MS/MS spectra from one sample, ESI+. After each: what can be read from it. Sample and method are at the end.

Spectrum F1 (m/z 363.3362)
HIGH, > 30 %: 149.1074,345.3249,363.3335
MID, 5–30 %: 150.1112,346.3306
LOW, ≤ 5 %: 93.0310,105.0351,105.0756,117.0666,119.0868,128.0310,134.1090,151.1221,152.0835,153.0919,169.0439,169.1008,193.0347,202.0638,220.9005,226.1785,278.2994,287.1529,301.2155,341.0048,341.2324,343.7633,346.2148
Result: Neutral losses: H2O to 345.3249. Peaks explained: 345.3249 C23H41N2+, 149.1074 C9H13N2+. Ion C23H43N2O+, likely [M+H]+ of C23H42N2O; structure open. RT 579 s.

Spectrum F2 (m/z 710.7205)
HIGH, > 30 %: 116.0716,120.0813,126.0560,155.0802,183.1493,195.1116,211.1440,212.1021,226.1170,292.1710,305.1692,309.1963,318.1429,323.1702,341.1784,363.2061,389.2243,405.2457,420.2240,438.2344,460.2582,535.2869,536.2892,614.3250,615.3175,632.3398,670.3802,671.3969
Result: Small ions: 126.0560 C6H8NO2+, 116.0716 C5H10NO2+. RT 301 s.

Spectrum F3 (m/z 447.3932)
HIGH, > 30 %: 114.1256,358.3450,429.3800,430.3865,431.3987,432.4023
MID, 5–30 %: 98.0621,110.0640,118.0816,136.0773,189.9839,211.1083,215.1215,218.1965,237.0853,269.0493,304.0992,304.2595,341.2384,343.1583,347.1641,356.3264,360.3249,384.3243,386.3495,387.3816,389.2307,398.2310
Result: Neutral losses: H2O to 429.3800, C3H9NO2 to 356.3264. Candidate ion formulas, none certain: C28H51N2O2+ (59% of fragment height). If right, neutral C28H50N2O2, [M+H]+. Assuming C28H51N2O2+: fragment formulas: 429.3800 C28H49N2O+, 358.3450 C25H44N+, 114.1256 C7H16N+. RT 541 s.

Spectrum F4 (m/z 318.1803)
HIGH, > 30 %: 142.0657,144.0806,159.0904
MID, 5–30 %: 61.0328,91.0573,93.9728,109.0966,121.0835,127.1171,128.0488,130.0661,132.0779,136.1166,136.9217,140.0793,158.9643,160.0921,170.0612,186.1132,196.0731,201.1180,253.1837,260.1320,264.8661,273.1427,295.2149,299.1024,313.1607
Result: Tentative composition C17H24N3O3+. RT 239 s.
Chance of each structure for C17H23N3O3 [M+H]+: tryptophylisoleucine, CCC(C)C(NC(=O)C(N)Cc1c[nH]c2ccccc12)C(=O)O: 0.23; CC(C)CC(NC(=O)C(N)Cc1c[nH]c2ccccc12)C(=O)O: 0.07; not listed: 0.70

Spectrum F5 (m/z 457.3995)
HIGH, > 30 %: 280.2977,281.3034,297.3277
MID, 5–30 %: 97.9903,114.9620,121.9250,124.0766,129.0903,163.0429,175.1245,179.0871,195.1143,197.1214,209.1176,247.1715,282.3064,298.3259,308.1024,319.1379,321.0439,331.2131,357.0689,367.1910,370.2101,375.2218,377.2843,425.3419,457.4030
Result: Candidate ion formulas, none certain: C26H53N2O4+ (45% of fragment height). RT 415 s.

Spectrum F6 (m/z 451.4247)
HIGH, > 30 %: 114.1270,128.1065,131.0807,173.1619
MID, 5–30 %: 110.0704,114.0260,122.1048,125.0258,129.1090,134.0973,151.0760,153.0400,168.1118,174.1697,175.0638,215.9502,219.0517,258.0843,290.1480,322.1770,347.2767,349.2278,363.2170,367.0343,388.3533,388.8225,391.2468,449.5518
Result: Small ions: 114.1270 C7H16N+. Candidate ion formulas, none certain: C28H55N2O2+ (55% of fragment height). If right, neutral C28H54N2O2, [M+H]+. RT 457 s.

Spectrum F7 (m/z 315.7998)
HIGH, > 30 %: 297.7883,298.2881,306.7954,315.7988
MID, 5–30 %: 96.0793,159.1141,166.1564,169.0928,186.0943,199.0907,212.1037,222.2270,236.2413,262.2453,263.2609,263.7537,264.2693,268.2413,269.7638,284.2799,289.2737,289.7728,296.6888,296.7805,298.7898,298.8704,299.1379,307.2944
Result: Neutral losses: H2O to 297.7883. RT 344 s.

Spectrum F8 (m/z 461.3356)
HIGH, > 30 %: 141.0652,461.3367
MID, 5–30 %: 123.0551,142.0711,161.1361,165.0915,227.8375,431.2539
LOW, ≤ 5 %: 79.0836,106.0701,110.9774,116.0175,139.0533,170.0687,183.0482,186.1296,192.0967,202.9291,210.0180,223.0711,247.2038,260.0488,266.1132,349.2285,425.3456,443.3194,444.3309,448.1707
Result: Candidate ion formulas, none certain: C27H45N2O4+ (57% of fragment height). RT 540 s.

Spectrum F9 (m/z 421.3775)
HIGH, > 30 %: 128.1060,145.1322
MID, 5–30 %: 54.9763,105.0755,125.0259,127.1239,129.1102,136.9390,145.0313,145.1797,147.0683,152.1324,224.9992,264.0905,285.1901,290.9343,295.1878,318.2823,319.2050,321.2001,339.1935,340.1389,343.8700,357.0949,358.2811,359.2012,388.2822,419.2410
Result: Small ions: 127.1239 C7H15N2+. Candidate ion formulas, none certain: C26H49N2O2+ (31% of fragment height). RT 439 s.

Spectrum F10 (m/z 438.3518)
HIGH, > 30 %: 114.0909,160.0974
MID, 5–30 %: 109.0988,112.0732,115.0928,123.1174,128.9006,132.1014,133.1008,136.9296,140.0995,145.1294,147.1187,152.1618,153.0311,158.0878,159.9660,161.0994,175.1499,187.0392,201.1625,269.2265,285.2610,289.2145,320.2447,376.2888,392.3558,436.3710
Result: Tentative composition C26H48NO4+. This scan alone may not settle the call. RT 581 s.

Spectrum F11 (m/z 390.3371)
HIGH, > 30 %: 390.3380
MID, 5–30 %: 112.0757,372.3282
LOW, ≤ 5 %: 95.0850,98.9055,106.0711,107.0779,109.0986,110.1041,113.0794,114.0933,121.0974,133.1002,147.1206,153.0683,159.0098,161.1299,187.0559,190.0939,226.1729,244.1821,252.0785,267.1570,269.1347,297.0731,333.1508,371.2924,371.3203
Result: Neutral losses: H2O to 372.3282. Candidate ion formulas, none certain: C25H44NO2+ (38% of fragment height). If right, neutral C25H43NO2, [M+H]+. RT 562 s.

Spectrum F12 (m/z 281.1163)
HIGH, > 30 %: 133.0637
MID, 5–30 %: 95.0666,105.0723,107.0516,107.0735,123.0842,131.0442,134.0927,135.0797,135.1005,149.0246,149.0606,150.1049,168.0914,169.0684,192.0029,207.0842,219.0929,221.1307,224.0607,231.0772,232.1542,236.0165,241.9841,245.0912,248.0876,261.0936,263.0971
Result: Ion C18H17O3+, likely [M+H]+ of C18H16O3; structure open. RT 360 s.

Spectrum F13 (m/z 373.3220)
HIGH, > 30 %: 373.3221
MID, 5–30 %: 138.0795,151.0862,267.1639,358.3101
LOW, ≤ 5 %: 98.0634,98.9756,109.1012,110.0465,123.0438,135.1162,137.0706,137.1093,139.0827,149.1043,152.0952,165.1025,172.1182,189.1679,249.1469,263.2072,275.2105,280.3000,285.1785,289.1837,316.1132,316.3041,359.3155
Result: Small ions: 109.1012 C8H13+. Candidate ion formulas, none certain: C24H41N2O+ (51% of fragment height). RT 556 s.

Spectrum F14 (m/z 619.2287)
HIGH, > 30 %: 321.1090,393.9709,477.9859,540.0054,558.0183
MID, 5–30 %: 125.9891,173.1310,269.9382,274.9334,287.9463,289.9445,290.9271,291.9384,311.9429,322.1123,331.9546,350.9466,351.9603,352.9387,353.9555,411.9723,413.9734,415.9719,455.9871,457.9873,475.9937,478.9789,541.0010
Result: Ion formula C36H36NaO8+; adduct and structure open. This ion alone may not settle the call. Some main peaks are unassigned, so the spectrum may be mixed. RT 363 s.

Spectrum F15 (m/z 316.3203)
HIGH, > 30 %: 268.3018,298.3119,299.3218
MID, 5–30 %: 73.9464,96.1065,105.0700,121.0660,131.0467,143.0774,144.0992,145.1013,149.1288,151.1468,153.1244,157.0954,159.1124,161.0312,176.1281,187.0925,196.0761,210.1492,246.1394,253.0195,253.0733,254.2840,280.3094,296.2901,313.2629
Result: Neutral losses: H2O to 298.3119. Tentative composition C19H42NO2+. Some main peaks are unassigned, so the spectrum may be mixed. RT 534 s.

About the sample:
Sample origin: Homo sapiens
Acquired on: maXis
Study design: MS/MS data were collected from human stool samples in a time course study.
Method: maXis instrument, MS/MS
Material: stool
Title: Human Stool Study from Human Stool
Keywords: Human, Time Course, Stool
